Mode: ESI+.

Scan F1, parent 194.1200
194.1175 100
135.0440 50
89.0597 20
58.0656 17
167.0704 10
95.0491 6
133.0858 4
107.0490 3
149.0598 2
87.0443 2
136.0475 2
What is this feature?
C11H16NO2+; most likely C11H15NO2 as [M+H]+. No structure assigned. tR 3.9 min.
Assigned peaks: 58.0656 C3H8N+; 87.0443 C4H7O2+; 95.0491 C6H7O+ (C5H9NO lost); 107.0490 C7H7O+ (C4H9NO lost); 135.0440 C8H7O2+ (C3H9N lost); 149.0598 C9H9O2+ (C2H7N lost); 194.1175 precursor
Structure candidates for C11H15NO2 [M+H]+, most likely first: Butyl 4-aminobenzoate, CCCCOC(=O)c1ccc(N)cc1, p=0.20; pentyl pyridine-4-carboxylate, CCCCCOC(=O)c1ccncc1, p=0.04; other, p=0.76

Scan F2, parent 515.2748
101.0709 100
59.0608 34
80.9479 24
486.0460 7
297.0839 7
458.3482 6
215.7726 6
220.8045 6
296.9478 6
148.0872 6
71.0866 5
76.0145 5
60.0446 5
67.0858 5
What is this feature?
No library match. Formula: undetermined. Fragments with one fitting formula: 101.0709 C4H9N2O+, 60.0446 C2H6NO+, 59.0608 C2H7N2+. tR 3.9 min.

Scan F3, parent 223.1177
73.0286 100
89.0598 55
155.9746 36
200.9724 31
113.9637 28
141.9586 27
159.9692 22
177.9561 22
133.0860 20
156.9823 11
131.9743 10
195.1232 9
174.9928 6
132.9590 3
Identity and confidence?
Tentatively 2-[2-[2-(2-hydroxyethoxy)ethoxy]ethoxy]ethyl formate, O=COCCOCCOCCOCCO (C9H18O6, [M+H]+). Some main peaks are unassigned, so the spectrum may be mixed. tR 3.9 min.

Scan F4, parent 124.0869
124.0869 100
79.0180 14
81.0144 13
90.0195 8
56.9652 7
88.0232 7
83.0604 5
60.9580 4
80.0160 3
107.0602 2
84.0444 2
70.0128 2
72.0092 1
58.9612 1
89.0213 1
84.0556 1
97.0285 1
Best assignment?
The ion is C6H10N3+. tR 3.9 min.

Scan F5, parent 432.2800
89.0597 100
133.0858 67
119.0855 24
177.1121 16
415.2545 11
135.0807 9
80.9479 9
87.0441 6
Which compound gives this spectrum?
Likely Nonaethylene glycol, OCCOCCOCCOCCOCCOCCOCCOCCOCCO (C18H38O10, [M+NH4]+). Class: Organooxygen compounds. tR 3.9 min.
Assigned peaks: 87.0441 C4H7O2+; 89.0597 C4H9O2+ from *CCOCCO; 119.0855 C9H11+; 133.0858 C6H13O3+ from *CCOCCOCCO; 135.0807 C9H11O+; 177.1121 C8H17O4+ from *CCOCCOCCOCCO; 415.2545 C18H39O10+ (NH3 lost)
Structure candidates for C18H38O10 [M+NH4]+, most likely first: Nonaethylene glycol, OCCOCCOCCOCCOCCOCCOCCOCCOCCO, p=0.86; other, p=0.14

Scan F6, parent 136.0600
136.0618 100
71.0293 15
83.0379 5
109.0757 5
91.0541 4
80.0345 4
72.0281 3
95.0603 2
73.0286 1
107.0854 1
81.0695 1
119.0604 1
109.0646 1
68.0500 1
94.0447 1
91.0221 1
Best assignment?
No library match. Formula: undetermined. Fragments with one fitting formula: 68.0500 C4H6N+. tR 3.9 min.

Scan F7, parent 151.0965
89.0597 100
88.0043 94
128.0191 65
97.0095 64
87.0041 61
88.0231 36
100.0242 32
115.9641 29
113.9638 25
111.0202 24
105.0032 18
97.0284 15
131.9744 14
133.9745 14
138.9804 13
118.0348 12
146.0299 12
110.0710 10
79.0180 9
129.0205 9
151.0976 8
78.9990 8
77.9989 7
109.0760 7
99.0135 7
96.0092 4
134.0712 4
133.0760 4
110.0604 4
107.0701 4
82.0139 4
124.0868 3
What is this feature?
Likely Triethylene glycol, OCCOCCOCCO (C6H14O4, [M+H]+). Some main peaks are unassigned, so the spectrum may be mixed. tR 4.0 min.

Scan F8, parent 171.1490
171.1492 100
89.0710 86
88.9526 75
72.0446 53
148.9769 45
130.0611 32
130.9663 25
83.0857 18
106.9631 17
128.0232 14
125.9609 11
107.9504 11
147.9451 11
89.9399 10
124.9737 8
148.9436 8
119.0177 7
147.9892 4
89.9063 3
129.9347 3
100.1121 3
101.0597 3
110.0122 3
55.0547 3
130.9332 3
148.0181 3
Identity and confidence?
C9H19N2O+; most likely C9H18N2O as [M+H]+. No structure assigned. tR 4.0 min.

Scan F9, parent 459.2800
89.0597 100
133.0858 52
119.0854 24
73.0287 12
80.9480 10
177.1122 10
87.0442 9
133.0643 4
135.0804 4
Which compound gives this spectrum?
Tentatively decaethylene glycol, OCCOCCOCCOCCOCCOCCOCCOCCOCCOCCO (C20H42O11, [M+H]+). tR 4.0 min.
Assigned peaks: 73.0287 C3H5O2+; 87.0442 C4H7O2+; 89.0597 C4H9O2+; 119.0854 C9H11+; 133.0643 C9H9O+; 133.0858 C6H13O3+; 177.1122 C8H17O4+
Structure candidates for C20H42O11 [M+H]+, most likely first: decaethylene glycol, OCCOCCOCCOCCOCCOCCOCCOCCOCCOCCO, p=0.65; other, p=0.35

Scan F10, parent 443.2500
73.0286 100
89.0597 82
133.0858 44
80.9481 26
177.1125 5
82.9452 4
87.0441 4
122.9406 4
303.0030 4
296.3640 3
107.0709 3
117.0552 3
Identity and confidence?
C19H39O11+; most likely C19H38O11 as [M+H]+. No structure assigned. tR 4.0 min.
Assigned peaks: 73.0286 C3H5O2+; 87.0441 C4H7O2+; 89.0597 C4H9O2+; 133.0858 C6H13O3+; 177.1125 C8H17O4+
Structure candidates for C19H38O11 [M+H]+, most likely first: O=COCCOCCOCCOCCOCCOCCOCCOCCOCCO (in silico), p=0.17; O=C(O)CCOCCOCCOCCOCCOCCOCCOCCOCCO, p=0.05; other, p=0.78

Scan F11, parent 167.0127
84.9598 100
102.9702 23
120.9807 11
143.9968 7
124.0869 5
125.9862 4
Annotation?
Reads as inorganic or metal-containing ion. tR 4.0 min.

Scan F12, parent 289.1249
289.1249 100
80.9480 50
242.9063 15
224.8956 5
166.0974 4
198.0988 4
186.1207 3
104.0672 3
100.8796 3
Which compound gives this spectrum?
The ion is C11H22NaO7+. This ion alone may not settle the call. tR 4.0 min.

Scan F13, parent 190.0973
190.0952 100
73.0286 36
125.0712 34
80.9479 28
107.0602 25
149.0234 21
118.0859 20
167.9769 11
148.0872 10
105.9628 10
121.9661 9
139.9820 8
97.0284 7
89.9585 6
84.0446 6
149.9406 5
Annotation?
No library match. Formula: undetermined. Losses from the precursor: C2H2O to 148.0872. Fragments with one fitting formula: 125.0712 C6H9N2O+, 107.0602 C6H7N2+, 84.0446 C4H6NO+. Often a marker: 84.0446 (glutamate or glutamine fragment); isomers are possible. tR 4.0 min.

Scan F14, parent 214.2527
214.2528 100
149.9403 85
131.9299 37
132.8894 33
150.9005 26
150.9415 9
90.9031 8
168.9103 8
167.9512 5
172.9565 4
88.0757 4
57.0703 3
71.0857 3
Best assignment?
Tentative composition C14H32N+. Some main peaks are unassigned, so the spectrum may be mixed. tR 4.1 min.

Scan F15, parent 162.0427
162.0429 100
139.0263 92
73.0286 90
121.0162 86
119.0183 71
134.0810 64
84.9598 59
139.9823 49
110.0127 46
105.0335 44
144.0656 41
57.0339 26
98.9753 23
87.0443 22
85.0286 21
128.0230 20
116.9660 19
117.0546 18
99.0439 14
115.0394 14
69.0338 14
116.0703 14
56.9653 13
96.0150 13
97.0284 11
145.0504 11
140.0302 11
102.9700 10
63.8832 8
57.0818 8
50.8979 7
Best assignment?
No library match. Formula: undetermined. Losses from the precursor: C3H9N to 102.9700. Fragments with one fitting formula: 87.0443 C4H7O2+, 85.0286 C4H5O2+, 69.0338 C4H5O+, 57.0339 C3H5O+. tR 4.1 min.

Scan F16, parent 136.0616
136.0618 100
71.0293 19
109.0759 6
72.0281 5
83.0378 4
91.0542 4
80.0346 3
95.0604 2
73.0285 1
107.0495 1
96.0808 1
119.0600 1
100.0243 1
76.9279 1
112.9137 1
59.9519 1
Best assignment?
Tentative composition C5H6N5+. A better scan would help confirm this. tR 4.1 min.

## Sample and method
MS platform: Q Exactive
Study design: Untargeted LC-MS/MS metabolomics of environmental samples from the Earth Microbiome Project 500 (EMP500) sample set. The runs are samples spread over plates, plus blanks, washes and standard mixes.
Run type: blank
Method: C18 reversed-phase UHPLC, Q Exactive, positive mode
Project: EMP 500 Metabolomics
